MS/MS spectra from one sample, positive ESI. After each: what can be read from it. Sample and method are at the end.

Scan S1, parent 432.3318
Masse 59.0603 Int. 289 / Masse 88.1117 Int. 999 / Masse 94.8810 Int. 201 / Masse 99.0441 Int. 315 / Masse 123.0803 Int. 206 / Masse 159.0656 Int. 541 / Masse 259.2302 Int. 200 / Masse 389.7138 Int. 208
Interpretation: Composition C23H46NO6+; not identified further. This scan alone may not settle the call. Confidence 0.96. The spectrum may be mixed. RT 339 s. Collision energy 30.
Fragment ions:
  99.0441 = C5H7O2+
  123.0803 = C8H11O+
  159.0656 = C7H11O4+

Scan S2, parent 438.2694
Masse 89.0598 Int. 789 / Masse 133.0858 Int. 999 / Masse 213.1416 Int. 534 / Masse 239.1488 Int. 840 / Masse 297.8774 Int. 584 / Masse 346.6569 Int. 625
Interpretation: Tentative composition C20H40NO9+. Another ion of the same compound would help confirm this. Confidence 0.50. The spectrum may be mixed. RT 339 s. Collision energy 30.
Fragment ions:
  89.0598 = C4H9O2+
  133.0858 = C6H13O3+
  239.1488 = C10H23O6+

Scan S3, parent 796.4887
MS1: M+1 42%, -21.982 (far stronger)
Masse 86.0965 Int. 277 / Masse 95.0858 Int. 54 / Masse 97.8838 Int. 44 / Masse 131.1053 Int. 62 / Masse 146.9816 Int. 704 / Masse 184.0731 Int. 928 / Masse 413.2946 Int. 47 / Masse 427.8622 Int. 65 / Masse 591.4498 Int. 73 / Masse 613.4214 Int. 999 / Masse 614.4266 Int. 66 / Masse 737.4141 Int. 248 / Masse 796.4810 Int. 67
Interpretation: Tentative composition C44H72NNaO8P+. Class: Glycerophospholipids. Confidence 0.78. RT 339 s. Collision energy 30.
Fragment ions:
  86.0965 = C5H12N+
  95.0858 = C7H11+
  146.9816 = C2H5NaO4P+
  591.4498 = C34H65NaO4P+
  737.4141 = C41H63NaO8P+
  796.4810 = precursor

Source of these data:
Source: Caenorhabditis elegans
Mass spectrometer: Thermo Orbitrap ID-X Tribrid
Run details: material: whole worms (day 1 adults); medium: NGM plates with OP50, 51 mM NaCl; time: day 1 adult; method: positive mode lipidomics, C18; genotype: wild type; chromatography: Reversed phase; Thermo Accucore Vanquish C18+ UHPLC (100 x 2.1mm, 1.5um)
Data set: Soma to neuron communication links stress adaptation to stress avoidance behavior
